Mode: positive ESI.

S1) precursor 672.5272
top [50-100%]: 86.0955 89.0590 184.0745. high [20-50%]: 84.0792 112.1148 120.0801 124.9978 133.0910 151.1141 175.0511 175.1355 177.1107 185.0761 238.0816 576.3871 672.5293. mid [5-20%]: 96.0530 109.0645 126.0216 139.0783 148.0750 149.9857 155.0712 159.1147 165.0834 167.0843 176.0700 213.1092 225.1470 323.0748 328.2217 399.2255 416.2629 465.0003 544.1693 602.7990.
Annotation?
Small ions: 89.0590 C4H9O2+, 86.0955 C5H12N+, 84.0792 C5H10N+. Retention time: 4.1 min.

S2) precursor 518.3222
top [50-100%]: 86.0962 [C5H12N+] 184.0741. high [20-50%]: 104.1072 [C5H14NO+] 125.0004. mid [5-20%]: 98.9836 143.0107 459.2501 [C21H41NaO7P+ (loss of C3H9N)]. low [0-5%]: 81.0689 87.1000 95.0826 146.9811 176.9934 185.0721 216.9791 234.9952 271.9799 313.2747 [C19H37O3+] 314.2791 460.2527 478.3248 496.3462 518.3238 [C24H50NNaO7P+ precursor].
Identity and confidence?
The ion is C24H50NNaO7P+. This scan alone may not settle the call. (p = 0.93). Retention time: 3.6 min.

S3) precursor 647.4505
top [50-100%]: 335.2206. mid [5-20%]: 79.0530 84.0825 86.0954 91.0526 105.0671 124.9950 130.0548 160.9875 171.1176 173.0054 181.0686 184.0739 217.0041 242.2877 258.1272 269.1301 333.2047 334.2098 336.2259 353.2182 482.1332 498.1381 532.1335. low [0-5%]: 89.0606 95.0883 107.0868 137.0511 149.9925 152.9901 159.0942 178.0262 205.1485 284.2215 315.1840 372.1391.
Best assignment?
Small ions: 86.0954 C5H12N+, 84.0825 C5H10N+. Retention time: 3.4 min.

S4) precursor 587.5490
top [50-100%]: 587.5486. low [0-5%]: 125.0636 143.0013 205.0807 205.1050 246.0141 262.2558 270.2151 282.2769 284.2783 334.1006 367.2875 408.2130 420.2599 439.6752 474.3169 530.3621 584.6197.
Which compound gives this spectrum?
The ion is C36H72N2NaO2+. This ion alone may not settle the call. Retention time: 6.0 min.

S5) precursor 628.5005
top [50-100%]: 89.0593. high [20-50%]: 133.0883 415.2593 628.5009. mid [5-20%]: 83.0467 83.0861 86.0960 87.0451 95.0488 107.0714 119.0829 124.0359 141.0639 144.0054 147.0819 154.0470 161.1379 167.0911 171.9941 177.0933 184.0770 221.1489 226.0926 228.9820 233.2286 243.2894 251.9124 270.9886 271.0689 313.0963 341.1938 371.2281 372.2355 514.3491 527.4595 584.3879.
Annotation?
Small ions: 89.0593 C4H9O2+, 87.0451 C4H7O2+, 86.0960 C5H12N+, 83.0861 C6H11+. Retention time: 4.1 min.

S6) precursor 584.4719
top [50-100%]: 89.0602 [C4H9O2+]. high [20-50%]: 133.0887. mid [5-20%]: 86.0996 87.0442 [C4H7O2+] 95.0833 98.9845 117.0673 119.0503 [C8H7O+] 123.0782 124.0162 125.0745 142.0730 142.1253 158.9967 166.0036 177.1141 [C8H17O4+] 184.0648 192.9275 195.0231 221.0659 [C8H13O7+] 225.0441 248.0291 272.0158 282.3129 [C19H40N+] 291.1886 313.1964 340.2238 341.3154 343.8691 346.1683 360.0037 371.2297 [C16H35O9+] 408.2321 454.9478 568.4460 [C29H62NO9+ (loss of CH4)] 584.4798 [C30H66NO9+ precursor].
Which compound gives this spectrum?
Ion formula probably C30H66NO9+. This scan alone may not settle the call. (p = 0.72). Retention time: 4.1 min.

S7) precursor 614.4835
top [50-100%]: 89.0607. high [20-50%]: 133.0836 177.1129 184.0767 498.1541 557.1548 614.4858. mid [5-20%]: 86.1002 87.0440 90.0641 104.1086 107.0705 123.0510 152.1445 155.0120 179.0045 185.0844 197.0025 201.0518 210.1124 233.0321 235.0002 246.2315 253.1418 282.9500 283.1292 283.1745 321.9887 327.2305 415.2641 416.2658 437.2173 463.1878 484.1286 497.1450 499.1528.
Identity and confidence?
Small ions: 152.1445 C10H18N+, 104.1086 C5H14NO+, 89.0607 C4H9O2+, 87.0440 C4H7O2+. Retention time: 4.0 min.

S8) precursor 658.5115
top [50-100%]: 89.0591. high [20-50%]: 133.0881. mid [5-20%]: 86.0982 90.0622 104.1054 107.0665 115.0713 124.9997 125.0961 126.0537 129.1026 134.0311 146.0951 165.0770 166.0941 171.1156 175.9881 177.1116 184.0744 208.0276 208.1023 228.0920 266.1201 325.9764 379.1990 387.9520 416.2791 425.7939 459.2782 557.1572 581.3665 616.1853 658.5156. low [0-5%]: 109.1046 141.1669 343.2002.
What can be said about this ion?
Small ions: 104.1054 C5H14NO+, 89.0591 C4H9O2+, 86.0982 C5H12N+. Retention time: 4.0 min.

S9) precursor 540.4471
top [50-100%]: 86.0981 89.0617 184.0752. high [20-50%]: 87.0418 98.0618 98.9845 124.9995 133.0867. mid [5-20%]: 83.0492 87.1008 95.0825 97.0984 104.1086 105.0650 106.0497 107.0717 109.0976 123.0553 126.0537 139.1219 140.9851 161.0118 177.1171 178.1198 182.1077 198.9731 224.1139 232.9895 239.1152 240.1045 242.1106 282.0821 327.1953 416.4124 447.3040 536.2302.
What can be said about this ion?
Small ions: 106.0497 C3H8NO3+, 104.1086 C5H14NO+, 98.0618 C5H8NO+, 89.0617 C4H9O2+, 86.0981 C5H12N+. Retention time: 4.2 min.

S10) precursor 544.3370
top [50-100%]: 104.1077 [C5H14NO+] 485.2610 [C23H43NaO7P+ (loss of C3H9N)]. high [20-50%]: 86.0968 [C5H12N+] 125.0007 184.0741 544.3419 [C26H52NNaO7P+ precursor]. mid [5-20%]: 88.0389 [C3H6NO2+] 91.0564 93.0697 [C7H9+] 95.0842 97.0712 105.0586 116.9959 124.0778 136.0627 146.9822 [C2H5NaO4P+] 148.9930 211.0033 216.9924 255.1203 270.3178 [C18H40N+] 339.2844 483.3157 485.1920 486.2714 489.2689 541.3012. low [0-5%]: 79.0534 137.1288 173.0170 176.9906 177.1315 196.9389 271.3250 340.3005 507.5024.
Best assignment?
C26H52NNaO7P+; most likely C26H52NO7P as [M+Na]+. No structure assigned. Likely class: Glycerophospholipids. (p = 0.94). Retention time: 3.6 min.

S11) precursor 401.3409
top [50-100%]: 81.0701 [C6H9+] 401.3423 [C27H45O2+ precursor]. high [20-50%]: 91.0534 [C7H7+] 95.0860 [C7H11+]. mid [5-20%]: 79.0534 [C6H7+] 93.0683 [C7H9+] 95.0503 [C6H7O+] 107.0851 [C8H11+] 121.1016 [C9H13+] 124.1204 125.0226 133.0995 [C10H13+] 135.0870 137.1277 142.0789 145.1019 [C11H13+] 151.1488 [C11H19+] 159.1171 [C12H15+] 160.0908 161.1401 163.1129 [C11H15O+] 173.1352 174.0091 175.1153 176.1125 187.1172 205.1589 [C14H21O+] 207.1463 209.1358 233.1470 253.1917 285.2648 365.3252 365.3436 383.3373 399.1884.
Annotation?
Ion formula probably C27H45O2+. Likely class: Steroids and steroid derivatives. (p = 0.84). Retention time: 4.4 min.
Candidates for C27H44O2 [M+H]+, with the chance of each: alfacalcidol, C=C1C(=CC=C2CCCC3(C)C2CCC3C(C)CCCC(C)C)CC(O)CC1O: 0.35 | cholesta-5,7-dien-3beta,25-diol, CC(CCCC(C)(C)O)C1CCC2C3=CC=C4CC(O)CCC4(C)C3CCC21C: 0.05 | 27alpha-Hydroxy-8-dehydrocholesterol, CC(CO)CCCC(C)C1CCC2C3=C(CCC21C)C1(C)CCC(O)CC1=CC3: 0.05 | none of these: 0.55

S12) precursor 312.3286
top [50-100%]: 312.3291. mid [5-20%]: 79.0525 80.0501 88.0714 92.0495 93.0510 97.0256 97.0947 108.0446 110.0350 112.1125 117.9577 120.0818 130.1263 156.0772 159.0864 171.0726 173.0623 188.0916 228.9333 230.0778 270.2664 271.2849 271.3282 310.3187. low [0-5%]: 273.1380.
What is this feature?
Ion formula probably C20H42NO+. This scan alone may not settle the call. Retention time: 4.6 min.

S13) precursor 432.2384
top [50-100%]: 107.0853 [C8H11+] 119.0863 [C9H11+]. high [20-50%]: 91.0537 [C7H7+] 135.0836. mid [5-20%]: 80.0503 [C5H6N+] 81.0324 [C5H5O+] 81.0694 [C6H9+] 85.0293 [C4H5O2+] 95.0469 105.0694 [C8H9+] 108.0882 109.0654 [C7H9O+] 119.0612 120.0939 123.0541 124.0604 125.0596 130.9733 134.0703 146.0687 147.0639 [C6H11O4+] 167.0803 170.0626 177.0925 [C11H13O2+] 184.0768 [C12H10NO+] 195.0069 197.1306 [C15H17+] 199.0695 219.1349 237.1659 [C18H21+] 268.9458 275.1402 299.0995 301.1278 372.2052 415.2073 [C24H31O6+ (loss of NH3)].
Which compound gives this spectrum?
Ion formula probably C24H34NO6+. (p = 0.52). Retention time: 3.4 min.

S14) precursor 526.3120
top [50-100%]: 86.0958 [C5H12N+] 98.9838 [H4O4P+] 125.0010 [C2H6O4P+] 184.0733 [C5H15NO4P+] 341.3056 [C21H41O3+]. high [20-50%]: 83.0877 88.0413 [C3H6NO2+] 104.1055 [C5H14NO+]. mid [5-20%]: 81.0701 [C6H9+] 85.0879 86.0627 87.0939 98.0941 116.9948 123.1144 133.0166 133.9776 134.9988 135.0821 [C9H11O+] 138.0912 [C8H12NO+] 142.9870 143.0125 155.0107 [C3H8O5P+] 173.0217 184.0991 [C9H14NO3+] 185.0809 [C9H13O4+] 209.9425 253.2734 293.0871 304.3016 [C21H38N+] 332.2930 [C22H38NO+] 341.0807 342.3176 354.3013 [C21H40NO3+] 437.2113 524.5966.
Annotation?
Likely the lipid LPS 18:0 (C24H48NO9P, [M+H]+). (p = 0.79). Retention time: 4.7 min.

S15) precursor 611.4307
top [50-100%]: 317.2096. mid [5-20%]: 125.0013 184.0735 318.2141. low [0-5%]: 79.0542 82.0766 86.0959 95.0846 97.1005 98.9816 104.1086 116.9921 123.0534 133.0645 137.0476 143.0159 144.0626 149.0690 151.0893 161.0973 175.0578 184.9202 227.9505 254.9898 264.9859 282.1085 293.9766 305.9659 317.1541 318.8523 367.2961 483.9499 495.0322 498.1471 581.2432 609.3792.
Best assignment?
Ion formula probably C36H60NaO6+. (p = 0.55). Retention time: 3.7 min.

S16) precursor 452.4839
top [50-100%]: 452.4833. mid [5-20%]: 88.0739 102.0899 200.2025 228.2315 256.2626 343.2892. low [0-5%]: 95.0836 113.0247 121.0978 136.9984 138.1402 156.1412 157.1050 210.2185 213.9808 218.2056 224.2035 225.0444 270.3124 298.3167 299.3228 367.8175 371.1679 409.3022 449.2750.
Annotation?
Ion formula probably C30H62NO+. Retention time: 5.8 min.

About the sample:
Organism or sample type: Mus musculus
MS platform: maXis
Sample metadata: material: heart tissue; health: uninfected control
Study: Heart sections from Trypanosoma cruzi-infected mice
MassIVE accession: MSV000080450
